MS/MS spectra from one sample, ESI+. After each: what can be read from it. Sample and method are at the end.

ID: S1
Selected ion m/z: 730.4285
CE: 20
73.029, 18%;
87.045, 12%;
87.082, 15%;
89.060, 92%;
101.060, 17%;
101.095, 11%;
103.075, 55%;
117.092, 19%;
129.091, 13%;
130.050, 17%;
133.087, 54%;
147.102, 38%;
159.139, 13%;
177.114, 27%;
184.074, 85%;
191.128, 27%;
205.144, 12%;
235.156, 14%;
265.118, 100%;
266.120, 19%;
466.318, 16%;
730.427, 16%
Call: Small ions: 89.060 C4H9O2+, 87.045 C4H7O2+, 73.029 C3H5O2+. Commonly read as 89.060 (polyethylene glycol unit), though other structures fit. The spectrum may be mixed. Retention 5.7 min.

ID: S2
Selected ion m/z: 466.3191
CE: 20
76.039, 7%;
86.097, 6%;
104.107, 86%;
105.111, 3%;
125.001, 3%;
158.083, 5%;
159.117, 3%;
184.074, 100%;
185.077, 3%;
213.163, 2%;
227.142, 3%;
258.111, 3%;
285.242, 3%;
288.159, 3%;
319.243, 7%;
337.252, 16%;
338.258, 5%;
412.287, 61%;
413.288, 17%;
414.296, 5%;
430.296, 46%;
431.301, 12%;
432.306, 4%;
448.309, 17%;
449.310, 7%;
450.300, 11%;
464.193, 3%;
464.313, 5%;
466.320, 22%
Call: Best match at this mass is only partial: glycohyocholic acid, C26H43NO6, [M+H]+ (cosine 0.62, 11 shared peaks). Formula candidates: C26H44NO6+ (score 0.84, explains 87%); C24H45NNaO6+ (score 0.14, explains 93%). Mass differences fit H2O to 448.309, 2 H2O to 430.296, 3 H2O to 412.287. Small ions: 104.107 C5H14NO+, 86.097 C5H12N+, 76.039 C2H6NO2+. Commonly read as 104.107 (choline), though other structures fit. Retention 5.7 min.

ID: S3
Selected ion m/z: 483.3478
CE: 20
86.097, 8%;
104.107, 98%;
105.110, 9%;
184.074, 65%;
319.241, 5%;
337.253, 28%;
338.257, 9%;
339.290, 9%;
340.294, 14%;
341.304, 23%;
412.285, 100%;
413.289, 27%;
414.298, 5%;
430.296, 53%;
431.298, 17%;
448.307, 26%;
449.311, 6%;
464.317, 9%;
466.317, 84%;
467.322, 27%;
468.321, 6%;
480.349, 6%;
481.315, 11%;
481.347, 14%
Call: Formula candidates: C26H47N2O6+ (score 0.17, explains 80%). Small ions: 104.107 C5H14NO+, 86.097 C5H12N+. Commonly read as 104.107 (choline), though other structures fit. Retention 5.7 min.

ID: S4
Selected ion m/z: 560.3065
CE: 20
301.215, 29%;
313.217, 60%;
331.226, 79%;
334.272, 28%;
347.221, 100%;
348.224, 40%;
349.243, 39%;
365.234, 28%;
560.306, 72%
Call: Composition C27H46NO11+; not identified further. This scan alone may not settle the call. Confidence 0.94. Retention 5.8 min.

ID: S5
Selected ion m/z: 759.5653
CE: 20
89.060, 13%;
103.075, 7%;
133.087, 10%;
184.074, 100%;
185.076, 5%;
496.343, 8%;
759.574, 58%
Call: Formula candidates: C41H80N2O8P+ (score 0.09, explains 100%). Small ions: 89.060 C4H9O2+. Retention 5.8 min.

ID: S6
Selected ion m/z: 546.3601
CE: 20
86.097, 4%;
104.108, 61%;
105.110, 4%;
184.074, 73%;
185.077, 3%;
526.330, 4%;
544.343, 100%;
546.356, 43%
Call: Composition C28H53NO7P+; not identified further. Likely class: Glycerophospholipids. Confidence 1.00. Retention 5.9 min.

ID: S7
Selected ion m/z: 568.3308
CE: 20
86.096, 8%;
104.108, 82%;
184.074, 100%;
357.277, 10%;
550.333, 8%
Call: Formula candidates: C33H46NO7+ (score 0.16, explains 90%). Small ions: 104.108 C5H14NO+, 86.096 C5H12N+. Commonly read as 104.108 (choline), though other structures fit. Retention 6.0 min.

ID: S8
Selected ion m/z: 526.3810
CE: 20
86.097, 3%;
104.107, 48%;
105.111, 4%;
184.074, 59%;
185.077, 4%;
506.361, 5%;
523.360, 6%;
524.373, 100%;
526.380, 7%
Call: Best ion formula, uncertain: C26H55NO7P+. The selected precursor is its M+2 isotope peak. Confidence 0.80. Retention 6.0 min.

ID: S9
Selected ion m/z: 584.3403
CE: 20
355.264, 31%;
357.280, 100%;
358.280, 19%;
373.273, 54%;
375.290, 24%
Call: Formula candidates: C37H46NO5+ (score 0.09, explains 100%). Retention 6.0 min.

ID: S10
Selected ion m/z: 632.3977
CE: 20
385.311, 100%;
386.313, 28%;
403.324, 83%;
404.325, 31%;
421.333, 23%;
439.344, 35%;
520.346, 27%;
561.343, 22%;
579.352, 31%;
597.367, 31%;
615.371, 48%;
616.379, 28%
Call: Best ion formula, uncertain: C32H58NO11+. Likely class: Steroids and steroid derivatives. Confidence 0.79. Retention 6.0 min.

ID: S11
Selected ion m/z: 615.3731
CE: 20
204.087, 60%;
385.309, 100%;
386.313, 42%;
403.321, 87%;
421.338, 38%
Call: C32H55O11+; most likely C32H54O11 as [M+H]+. No structure assigned. Likely class: Steroids and steroid derivatives. This scan alone may not settle the call. Confidence 0.87. Retention 6.0 min.

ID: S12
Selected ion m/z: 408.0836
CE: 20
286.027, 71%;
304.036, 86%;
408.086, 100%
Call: C19H19ClNO7+; most likely C19H18ClNO7 as [M+H]+. No structure assigned. Likely class: Benzene and substituted derivatives. This scan alone may not settle the call. Confidence 0.91. Retention 6.1 min.
Ranked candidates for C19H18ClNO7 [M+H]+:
  CCOC(=O)c1c(COCC(=O)O)nc(C)c(C(=O)O)c1-c1ccccc1Cl 44%
  CCOC(=O)c1c(C)nc(CO)c(C(=O)OCC(=O)O)c1-c1ccccc1Cl (in silico) 3%
  not listed 53%

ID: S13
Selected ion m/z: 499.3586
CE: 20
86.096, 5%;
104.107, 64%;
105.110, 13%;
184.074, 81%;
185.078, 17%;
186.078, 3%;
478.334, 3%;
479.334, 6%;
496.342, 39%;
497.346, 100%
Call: Small ions: 104.107 C5H14NO+, 86.096 C5H12N+. Commonly read as 104.107 (choline), though other structures fit. Retention 6.1 min.

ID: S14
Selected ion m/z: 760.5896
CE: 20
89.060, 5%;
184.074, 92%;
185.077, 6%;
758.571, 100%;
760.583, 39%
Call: Composition C42H83NO8P+; not identified further. Retention 6.1 min.

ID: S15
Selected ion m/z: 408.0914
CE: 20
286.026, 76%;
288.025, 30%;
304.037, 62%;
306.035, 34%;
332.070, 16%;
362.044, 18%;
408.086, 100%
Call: Formula candidates: C17H18N3O7S+ (score 0.08, explains 100%). Retention 6.2 min.

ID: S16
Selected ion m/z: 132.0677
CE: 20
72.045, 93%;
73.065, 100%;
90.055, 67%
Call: C5H10NO3+; most likely C5H9NO3 as [M+H]+. No structure assigned. Likely class: Carboxylic acids and derivatives. Confidence 0.96. Retention 6.2 min.
Ranked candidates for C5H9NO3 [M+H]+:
  N-Acetyl-beta-alanine, CC(=O)NCCC(=O)O 8%
  N-acetylalanine, CC(=O)NC(C)C(=O)O 4%
  not listed 88%

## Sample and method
Sample origin: Homo sapiens
Instrument: Bruker Impact II QqTOF
Preparation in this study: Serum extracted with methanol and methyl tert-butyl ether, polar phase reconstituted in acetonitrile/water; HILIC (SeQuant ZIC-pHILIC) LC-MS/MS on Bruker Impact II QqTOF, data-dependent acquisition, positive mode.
Run details: material: serum; clinical group: compensated NAFLD-related cirrhosis; method: HILIC; SeQuant ZIC-pHILIC Column; Bruker Impact II QqTOF; chromatography: HILIC; SeQuant ZIC-pHILIC Column
Data set: Cirrhosis-related metabolomics study
